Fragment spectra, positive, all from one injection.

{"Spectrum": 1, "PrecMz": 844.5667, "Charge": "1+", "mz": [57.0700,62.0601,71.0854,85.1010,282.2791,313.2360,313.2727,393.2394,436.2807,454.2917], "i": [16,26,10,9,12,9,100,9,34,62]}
Fragments with one fitting formula: 85.1010 C6H13+, 71.0854 C5H11+, 62.0601 C2H8NO+, 57.0700 C4H9+. It comes off at 7.3 min.

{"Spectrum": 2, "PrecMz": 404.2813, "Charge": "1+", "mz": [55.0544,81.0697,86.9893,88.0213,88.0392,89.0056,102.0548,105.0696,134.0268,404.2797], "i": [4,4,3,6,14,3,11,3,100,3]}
Formula candidates: C21H42NO4S+, score 0.73. If right, neutral C21H41NO4S, [M+H]+. If C21H42NO4S+: assigned ions: 134.0268 C4H8NO2S+, 102.0548 C4H8NO2+, 88.0392 C3H6NO2+, 88.0213 C3H6NS+. It comes off at 7.2 min.

{"Spectrum": 3, "PrecMz": 315.2523, "Charge": "1+", "mz": [67.0542,69.0698,81.0697,93.0697,95.0853,109.1011,121.1011,203.1270,261.2208,279.2311], "i": [57,33,83,34,89,32,33,31,28,100], "ion": ["C5H7+","C5H9+","C6H9+","C7H9+","C7H11+","C8H13+","C9H13+","C10H19O4+","C18H29O+ (loss of 3 H2O)","C18H31O2+ (loss of 2 H2O)"]}
Tentatively the lipid FA 18:1;O2 (C18H34O4, [M+H]+). Estimated probability 0.55. It comes off at 7.0 min.

{"Spectrum": 4, "PrecMz": 484.2657, "Charge": "1+", "mz": [57.0700,71.0854,81.0698,88.0391,95.0853,98.9840,106.0496,155.0100,299.2574,379.2236], "i": [28,19,16,80,16,30,27,23,100,22], "ion": ["C4H9+","C5H11+","C6H9+","C3H6NO2+","C7H11+","H4O4P+","C3H8NO3+","C3H8O5P+","C18H35O3+","C18H36O6P+"]}
Tentatively the lipid LPS 15:0 (C21H42NO9P, [M+H]+). Estimated probability 0.60. It comes off at 7.1 min.

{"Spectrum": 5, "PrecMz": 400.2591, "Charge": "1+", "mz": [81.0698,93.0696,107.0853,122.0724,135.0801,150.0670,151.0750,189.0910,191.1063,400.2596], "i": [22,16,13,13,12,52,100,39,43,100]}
Formula candidates: C23H34N3O3+, score 0.80; C21H39NO4P+, score 0.19. If right, neutral C23H33N3O3, [M+H]+. If C23H34N3O3+: fragments: 191.1063 C12H15O2+, 189.0910 C12H13O2+, 151.0750 C9H11O2+, 135.0801 C9H11O+, 107.0853 C8H11+, 93.0696 C7H9+, 81.0698 C6H9+. It comes off at 7.4 min.

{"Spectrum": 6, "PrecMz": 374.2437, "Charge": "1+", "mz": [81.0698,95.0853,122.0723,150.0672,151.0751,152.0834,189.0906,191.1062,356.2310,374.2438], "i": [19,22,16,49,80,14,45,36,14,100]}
Formula candidates: C21H32N3O3+, score 0.80. If right, neutral C21H31N3O3, [M+H]+. If C21H32N3O3+: peaks explained: 191.1062 C12H15O2+, 189.0906 C12H13O2+, 151.0751 C9H11O2+, 95.0853 C7H11+, 81.0698 C6H9+. It comes off at 7.1 min.

{"Spectrum": 7, "PrecMz": 616.3437, "Charge": "1+", "mz": [62.0601,86.0597,98.9840,109.0286,207.0042,225.0146,243.0252,268.0581,286.0680,313.2713], "i": [13,14,19,18,10,7,11,7,100,8], "ion": ["C2H8NO+","C4H8NO+","H4O4P+","C6H5O2+","C6H8O6P+","C6H10O7P+","C6H12O8P+","C8H15NO7P+","C8H17NO8P+",""]}
Ion C27H55NO12P+, likely [M+H]+ of C27H54NO12P; structure open. Estimated probability 0.85. It comes off at 7.1 min.
Ranked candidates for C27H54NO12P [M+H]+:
  CCCCCCCCCCCCCCCC(=O)OCC(O)COC1OC(COP(=O)(O)OCCN)C(O)C(O)C1O (in silico) (17%)
  other (83%)

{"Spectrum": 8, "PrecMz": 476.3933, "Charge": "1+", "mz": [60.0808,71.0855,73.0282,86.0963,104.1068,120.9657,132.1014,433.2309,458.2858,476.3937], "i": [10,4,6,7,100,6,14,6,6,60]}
Formula candidates: C26H54NO6+, score 0.61. Fragments with one fitting formula: 132.1014 C6H14NO2+, 104.1068 C5H14NO+, 86.0963 C5H12N+, 73.0282 C3H5O2+, 60.0808 C3H10N+. Commonly read as 104.1068 (choline), though other structures fit. It comes off at 7.2 min.

{"Spectrum": 9, "PrecMz": 460.2678, "Charge": "1+", "mz": [69.0333,83.0489,91.0627,107.0854,119.0853,133.0645,135.0802,281.1379,415.2125], "i": [5,4,3,12,100,2,17,5,7], "ion": ["C4H5O+","","","C8H11+","C9H11+","","C9H11O+","C15H21O5+","C24H31O6+ (loss of C2H7N)"]}
Best ion formula, uncertain: C26H38NO6+. This scan alone may not settle the call. Estimated probability 0.76. It comes off at 7.3 min.

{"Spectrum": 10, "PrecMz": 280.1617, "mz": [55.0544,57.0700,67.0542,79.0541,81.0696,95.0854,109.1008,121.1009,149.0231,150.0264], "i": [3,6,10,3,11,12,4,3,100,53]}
Ion C16H23O4+, likely [M+H]+ of C16H22O4; structure open. The selected precursor is its M+1 isotope peak. Estimated probability 0.92. It comes off at 7.5 min.

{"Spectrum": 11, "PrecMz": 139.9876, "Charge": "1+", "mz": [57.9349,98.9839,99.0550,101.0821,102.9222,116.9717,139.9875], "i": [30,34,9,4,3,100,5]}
Reads as inorganic or metal-containing ion. Estimated probability 0.80. It comes off at 7.3 min.

{"Spectrum": 12, "PrecMz": 462.2968, "Charge": "1+", "mz": [55.0544,67.0542,81.0697,84.0806,95.0853,98.9839,290.2837,308.2941,444.2857,462.2972], "i": [15,25,25,14,21,13,49,56,46,100], "ion": ["C4H7+","C5H7+","C6H9+","C5H10N+","C7H11+","H4O4P+","C20H36N+","C20H38NO+","C23H43NO5P+ (loss of H2O)","precursor"]}
Likely the lipid LPE O-18:3 (C23H44NO6P, [M+H]+). Estimated probability 0.84. It comes off at 7.2 min.

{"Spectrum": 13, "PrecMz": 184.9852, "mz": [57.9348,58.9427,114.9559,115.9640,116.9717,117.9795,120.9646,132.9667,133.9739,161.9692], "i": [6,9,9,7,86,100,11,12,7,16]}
Reads as inorganic or metal-containing ion. Estimated probability 0.80. It comes off at 7.2 min.

{"Spectrum": 14, "PrecMz": 313.2728, "mz": [57.0336,57.0701,67.0541,69.0697,71.0854,81.0697,83.0853,95.0854,149.0231,313.2729], "i": [7,24,7,7,17,12,9,12,54,100], "ion": ["C3H5O+","C4H9+","C5H7+","C5H9+","C5H11+","C6H9+","C6H11+","C7H11+","","precursor"]}
Ion formula C19H37O3+; adduct and structure open. Possibly formed in the source. Estimated probability 0.96. It comes off at 7.3 min.

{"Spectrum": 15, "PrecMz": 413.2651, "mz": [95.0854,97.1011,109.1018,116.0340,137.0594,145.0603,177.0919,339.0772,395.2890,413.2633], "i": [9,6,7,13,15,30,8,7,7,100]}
Best ion formula, uncertain: C24H38NaO4+. This scan alone may not settle the call. It comes off at 7.3 min.

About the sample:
Organism or sample type: Mus musculus
Acquired on: Q Exactive
Sample: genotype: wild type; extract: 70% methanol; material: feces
Title: BAAT knockout mouse metabolome
